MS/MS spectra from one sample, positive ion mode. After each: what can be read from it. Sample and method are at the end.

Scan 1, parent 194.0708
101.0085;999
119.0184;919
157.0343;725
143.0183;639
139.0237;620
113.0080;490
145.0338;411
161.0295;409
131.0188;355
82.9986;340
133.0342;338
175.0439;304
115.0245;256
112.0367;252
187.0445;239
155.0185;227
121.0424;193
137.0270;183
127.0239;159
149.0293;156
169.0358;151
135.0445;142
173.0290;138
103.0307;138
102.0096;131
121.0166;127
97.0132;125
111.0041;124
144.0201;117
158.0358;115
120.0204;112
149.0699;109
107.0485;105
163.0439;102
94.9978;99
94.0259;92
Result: No annotation. Eluted at 0.7 min.

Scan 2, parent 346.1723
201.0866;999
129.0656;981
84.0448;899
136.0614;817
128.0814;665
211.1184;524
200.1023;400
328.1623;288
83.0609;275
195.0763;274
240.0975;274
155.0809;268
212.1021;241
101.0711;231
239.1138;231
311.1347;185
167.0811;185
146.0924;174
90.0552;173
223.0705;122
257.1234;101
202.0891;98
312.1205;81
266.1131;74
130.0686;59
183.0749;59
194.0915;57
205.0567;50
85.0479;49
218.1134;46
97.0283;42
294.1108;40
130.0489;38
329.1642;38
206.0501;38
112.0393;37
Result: Tentatively Gln-Gln-Ala, CC(NC(=O)C(CCC(N)=O)NC(=O)C(N)CCC(N)=O)C(=O)O or a related isomer (C13H23N5O6, [M+H]+). Class: Polypeptides. (p = 0.51). Eluted at 0.7 min.
Assigned peaks: 83.0609 = C4H7N2+; 84.0448 = C4H6NO+; 90.0552 = C3H8NO2+; 97.0283 = C5H5O2+; 101.0711 = C4H9N2O+; 128.0814 = C5H10N3O+; 129.0656 = C5H9N2O2+; 136.0614 = C5H6N5+; 146.0924 = C5H12N3O2+; 155.0809 = C7H11N2O2+ (loss of C6H13N3O4); 167.0811 = C8H11N2O2+ (loss of C5H13N3O4); 194.0915 = C9H12N3O2+ (loss of C4H12N2O4); 195.0763 = C9H11N2O3+ (loss of C4H13N3O3); 200.1023 = C8H14N3O3+ (loss of C5H10N2O3); 201.0866 = C8H13N2O4+ (loss of C5H11N3O2); 205.0567 = C5H9N4O5+ (loss of C8H15NO); 212.1021 = C9H14N3O3+ (loss of C4H10N2O3); 218.1134 = C8H16N3O4+ (loss of C5H8N2O2); 223.0705 = C10H11N2O4+ (loss of C3H13N3O2); 239.1138 = C10H15N4O3+ (loss of C3H9NO3); 240.0975 = C10H14N3O4+ (loss of C3H10N2O2); 257.1234 = C10H17N4O4+ (loss of C3H7NO2); 266.1131 = C12H16N3O4+ (loss of CH8N2O2); 311.1347 = C13H19N4O5+ (loss of H2O + NH3); 328.1623 = C13H22N5O5+ (loss of H2O)
Chance of each structure for C13H23N5O6 [M+H]+: Gln-Gln-Ala, CC(NC(=O)C(CCC(N)=O)NC(=O)C(N)CCC(N)=O)C(=O)O, p=35%; other, p=65%

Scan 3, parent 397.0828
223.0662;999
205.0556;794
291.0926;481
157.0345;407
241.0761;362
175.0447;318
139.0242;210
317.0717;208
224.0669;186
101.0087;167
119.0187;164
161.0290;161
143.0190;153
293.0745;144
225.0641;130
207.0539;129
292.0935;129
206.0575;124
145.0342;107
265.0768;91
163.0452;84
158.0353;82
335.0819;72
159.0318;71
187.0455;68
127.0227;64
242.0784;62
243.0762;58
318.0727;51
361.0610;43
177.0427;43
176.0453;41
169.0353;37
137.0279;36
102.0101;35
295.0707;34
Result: Formula candidates: C18H16F3N2O3S+, score 0.53. If right, neutral C18H15F3N2O3S, [M+H]+. If C18H16F3N2O3S+: peaks explained: 361.0610 C18H12F3N2OS+, 335.0819 C17H14F3N2S+, 317.0717 C16H11F2N2O3+, 225.0641 C11H8F3N2+, 223.0662 C14H8FN2+, 127.0227 C3H8FO2S+. Eluted at 0.7 min.

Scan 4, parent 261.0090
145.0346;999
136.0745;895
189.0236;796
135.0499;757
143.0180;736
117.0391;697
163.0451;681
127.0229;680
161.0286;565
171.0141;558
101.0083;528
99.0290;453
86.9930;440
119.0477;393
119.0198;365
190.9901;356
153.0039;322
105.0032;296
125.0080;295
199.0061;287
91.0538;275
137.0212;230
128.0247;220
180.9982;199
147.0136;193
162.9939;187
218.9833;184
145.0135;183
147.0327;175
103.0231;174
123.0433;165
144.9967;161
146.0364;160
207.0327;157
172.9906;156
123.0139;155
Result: No annotation. Eluted at 0.7 min.

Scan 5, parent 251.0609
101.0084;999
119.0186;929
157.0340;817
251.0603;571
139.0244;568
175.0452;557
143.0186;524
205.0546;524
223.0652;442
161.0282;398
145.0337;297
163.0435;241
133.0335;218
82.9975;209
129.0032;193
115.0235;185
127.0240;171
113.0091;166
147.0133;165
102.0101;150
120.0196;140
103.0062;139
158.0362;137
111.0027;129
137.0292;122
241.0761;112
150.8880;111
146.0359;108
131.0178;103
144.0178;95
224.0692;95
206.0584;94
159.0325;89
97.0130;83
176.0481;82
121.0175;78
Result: Losses from the precursor: CO to 223.0652, CH2O2 to 205.0546, C5H8O4 to 119.0186. Eluted at 0.7 min.

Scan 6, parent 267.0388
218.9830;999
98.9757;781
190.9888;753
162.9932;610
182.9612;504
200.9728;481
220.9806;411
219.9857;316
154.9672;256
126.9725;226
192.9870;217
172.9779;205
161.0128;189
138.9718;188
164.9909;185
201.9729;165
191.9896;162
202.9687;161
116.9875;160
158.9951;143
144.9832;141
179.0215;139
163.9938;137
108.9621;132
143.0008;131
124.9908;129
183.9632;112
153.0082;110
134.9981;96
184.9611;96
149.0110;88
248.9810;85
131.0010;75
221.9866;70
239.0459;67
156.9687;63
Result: Reads as inorganic or metal-containing ion. (p = 0.80). Eluted at 0.8 min.

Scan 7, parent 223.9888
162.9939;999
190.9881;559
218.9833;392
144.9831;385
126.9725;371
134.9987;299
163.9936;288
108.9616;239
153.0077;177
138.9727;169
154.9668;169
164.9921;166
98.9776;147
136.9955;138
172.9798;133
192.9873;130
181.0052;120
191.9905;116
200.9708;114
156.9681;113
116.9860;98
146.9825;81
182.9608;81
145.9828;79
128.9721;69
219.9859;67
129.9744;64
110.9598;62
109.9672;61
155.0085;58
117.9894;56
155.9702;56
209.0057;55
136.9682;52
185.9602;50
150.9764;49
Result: Reads as inorganic or metal-containing ion. (p = 0.80). Eluted at 0.8 min.

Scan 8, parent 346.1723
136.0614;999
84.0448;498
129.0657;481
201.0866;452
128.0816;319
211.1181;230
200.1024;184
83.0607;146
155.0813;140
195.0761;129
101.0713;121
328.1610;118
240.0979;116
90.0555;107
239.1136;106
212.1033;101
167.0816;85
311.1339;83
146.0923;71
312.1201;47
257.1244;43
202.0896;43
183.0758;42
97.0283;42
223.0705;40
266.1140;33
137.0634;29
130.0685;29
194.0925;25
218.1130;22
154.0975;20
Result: Tentatively Gln-Gln-Ala, CC(NC(=O)C(CCC(N)=O)NC(=O)C(N)CCC(N)=O)C(=O)O or a related isomer (C13H23N5O6, [M+H]+). Class: Polypeptides. (p = 0.51). Eluted at 0.9 min.
Assigned peaks: 83.0607 = C4H7N2+; 84.0448 = C4H6NO+; 90.0555 = C3H8NO2+; 97.0283 = C5H5O2+; 101.0713 = C4H9N2O+; 128.0816 = C5H10N3O+; 129.0657 = C5H9N2O2+; 136.0614 = C5H6N5+; 146.0923 = C5H12N3O2+; 155.0813 = C7H11N2O2+ (loss of C6H13N3O4); 167.0816 = C8H11N2O2+ (loss of C5H13N3O4); 183.0758 = C8H11N2O3+ (loss of C5H13N3O3); 195.0761 = C9H11N2O3+ (loss of C4H13N3O3); 200.1024 = C8H14N3O3+ (loss of C5H10N2O3); 201.0866 = C8H13N2O4+ (loss of C5H11N3O2); 212.1033 = C9H14N3O3+ (loss of C4H10N2O3); 223.0705 = C10H11N2O4+ (loss of C3H13N3O2); 239.1136 = C10H15N4O3+ (loss of C3H9NO3); 240.0979 = C10H14N3O4+ (loss of C3H10N2O2); 257.1244 = C10H17N4O4+ (loss of C3H7NO2); 311.1339 = C13H19N4O5+ (loss of H2O + NH3); 328.1610 = C13H22N5O5+ (loss of H2O)
Chance of each structure for C13H23N5O6 [M+H]+: Gln-Gln-Ala, CC(NC(=O)C(CCC(N)=O)NC(=O)C(N)CCC(N)=O)C(=O)O, p=35%; other, p=65%

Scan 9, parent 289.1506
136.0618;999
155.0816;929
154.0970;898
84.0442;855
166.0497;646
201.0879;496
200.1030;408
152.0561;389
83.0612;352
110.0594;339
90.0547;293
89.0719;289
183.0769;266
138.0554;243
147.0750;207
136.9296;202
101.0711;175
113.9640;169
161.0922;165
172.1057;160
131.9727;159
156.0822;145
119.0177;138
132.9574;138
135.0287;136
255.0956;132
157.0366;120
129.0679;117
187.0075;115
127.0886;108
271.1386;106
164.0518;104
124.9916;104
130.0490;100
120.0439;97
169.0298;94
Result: Ion C11H21N4O5+, likely [M+H]+ of C11H20N4O5; structure open. (p = 0.94). Eluted at 0.9 min.
Assigned peaks: 83.0612 = C4H7N2+; 84.0442 = C4H6NO+; 90.0547 = C3H8NO2+ (loss of C8H13N3O3); 101.0711 = C4H9N2O+ (loss of C7H12N2O4); 110.0594 = C6H8NO+ (loss of C5H13N3O4); 120.0439 = C7H6NO+ (loss of C4H15N3O4); 130.0490 = C5H8NO3+ (loss of C6H13N3O2); 135.0287 = C4H7O5+ (loss of C7H14N4); 138.0554 = C7H8NO2+ (loss of C4H13N3O3); 152.0561 = C4H10NO5+ (loss of C7H11N3); 154.0970 = C7H12N3O+ (loss of C4H9NO4); 155.0816 = C7H11N2O2+ (loss of C4H10N2O3); 157.0366 = C6H7NO4+•; 161.0922 = C6H13N2O3+ (loss of C5H8N2O2); 166.0497 = C8H8NO3+ (loss of C3H13N3O2); 183.0769 = C8H11N2O3+ (loss of C3H10N2O2); 200.1030 = C8H14N3O3+ (loss of C3H7NO2); 271.1386 = C11H19N4O4+ (loss of H2O)

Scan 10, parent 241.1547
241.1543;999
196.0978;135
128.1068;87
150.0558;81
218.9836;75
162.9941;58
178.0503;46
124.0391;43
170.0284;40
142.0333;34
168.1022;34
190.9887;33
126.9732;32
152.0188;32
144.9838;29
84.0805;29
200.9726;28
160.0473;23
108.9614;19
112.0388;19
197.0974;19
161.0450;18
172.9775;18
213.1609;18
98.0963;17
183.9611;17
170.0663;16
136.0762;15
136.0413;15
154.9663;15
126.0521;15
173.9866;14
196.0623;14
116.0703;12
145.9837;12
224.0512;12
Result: Ion formula probably C12H21N2O3+. Eluted at 1.0 min.

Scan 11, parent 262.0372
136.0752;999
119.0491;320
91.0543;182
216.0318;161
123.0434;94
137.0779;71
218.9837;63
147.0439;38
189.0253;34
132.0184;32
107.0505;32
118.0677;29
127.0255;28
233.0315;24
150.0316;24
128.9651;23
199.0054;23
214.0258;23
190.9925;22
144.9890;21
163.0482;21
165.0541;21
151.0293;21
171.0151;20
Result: Tentatively tyrosine O-sulfate, NC(Cc1ccc(OS(=O)(=O)O)cc1)C(=O)O (C9H11NO6S, [M+H]+). Class: Carboxylic acids and derivatives. (p = 0.66). Eluted at 1.0 min.
Assigned peaks: 91.0543 = C7H7+ (loss of C2H5NO6S); 119.0491 = C8H7O+ (loss of CH5NO5S); 123.0434 = C7H7O2+ (loss of C2H5NO4S); 136.0752 = C8H10NO+ (loss of CH2O5S); 216.0318 = C8H10NO4S+ (loss of CH2O2)
Chance of each structure for C9H11NO6S [M+H]+: tyrosine O-sulfate, NC(Cc1ccc(OS(=O)(=O)O)cc1)C(=O)O, p=66%; other, p=34%

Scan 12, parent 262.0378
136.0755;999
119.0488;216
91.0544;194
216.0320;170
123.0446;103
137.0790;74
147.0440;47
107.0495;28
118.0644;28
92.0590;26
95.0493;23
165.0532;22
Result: [M+H]+ of C9H11NO6S, probably tyrosine O-sulfate, NC(Cc1ccc(OS(=O)(=O)O)cc1)C(=O)O. (p = 0.75). Eluted at 1.1 min.
Assigned peaks: 91.0544 = C7H7+ benzyl/tropylium; 119.0488 = C8H7O+ (loss of CH5NO5S); 123.0446 = C7H7O2+ (loss of C2H5NO4S); 136.0755 = C8H10NO+ tyrosine immonium; 216.0320 = C8H10NO4S+ (loss of CH2O2)
Chance of each structure for C9H11NO6S [M+H]+: tyrosine O-sulfate, NC(Cc1ccc(OS(=O)(=O)O)cc1)C(=O)O, p=75%; other, p=25%

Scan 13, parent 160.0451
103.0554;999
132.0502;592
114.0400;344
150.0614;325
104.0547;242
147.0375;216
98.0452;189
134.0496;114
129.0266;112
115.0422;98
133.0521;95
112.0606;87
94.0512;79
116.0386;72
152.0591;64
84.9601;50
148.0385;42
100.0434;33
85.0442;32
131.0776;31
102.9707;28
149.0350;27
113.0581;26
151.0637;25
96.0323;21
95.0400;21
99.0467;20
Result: Losses from the precursor: CO to 132.0502, CH2O2 to 114.0400. Eluted at 1.1 min.

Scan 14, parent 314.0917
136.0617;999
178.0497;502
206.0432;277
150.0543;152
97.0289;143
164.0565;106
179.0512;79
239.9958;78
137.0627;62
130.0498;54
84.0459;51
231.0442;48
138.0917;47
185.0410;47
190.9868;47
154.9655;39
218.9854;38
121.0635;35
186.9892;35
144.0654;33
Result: Tentatively 5'-Deoxy-5'-(methylsulfinyl)adenosine, C[S+]([O-])CC1OC(n2cnc3c(N)ncnc32)C(O)C1O or a related isomer (C11H15N5O4S, [M+H]+). (p = 0.59). Eluted at 1.2 min.
Assigned peaks: 97.0289 = C5H5O2+; 130.0498 = C5H8NO3+ (loss of C6H8N4OS); 136.0617 = C5H6N5+ (loss of C6H10O4S); 138.0917 = C8H12NO+ (loss of C3H4N4O3S); 150.0543 = C8H8NO2+ (loss of C3H8N4O2S); 164.0565 = C6H6N5O+ (loss of C5H10O3S); 178.0497 = C9H8NO3+ (loss of C2H8N4OS); 206.0432 = C8H6N4O3+•; 231.0442 = C8H11N2O4S+ (loss of C3H5N3)
Chance of each structure for C11H15N5O4S [M+H]+: 5'-Deoxy-5'-(methylsulfinyl)adenosine, C[S+]([O-])CC1OC(n2cnc3c(N)ncnc32)C(O)C1O, p=21%; other, p=79%

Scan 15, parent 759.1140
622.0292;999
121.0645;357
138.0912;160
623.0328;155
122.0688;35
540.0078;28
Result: By mass alone: 138.0912 C8H12NO+, 121.0645 C8H9O+. Eluted at 1.2 min.

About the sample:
Organism: Macrocystis
Mass spectrometer: maXis
Preparation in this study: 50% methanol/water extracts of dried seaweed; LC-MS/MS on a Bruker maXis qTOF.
This injection: extract: 50% methanol/water; material: seaweed thallus
Study: Macroalgae samples from Kona, HI
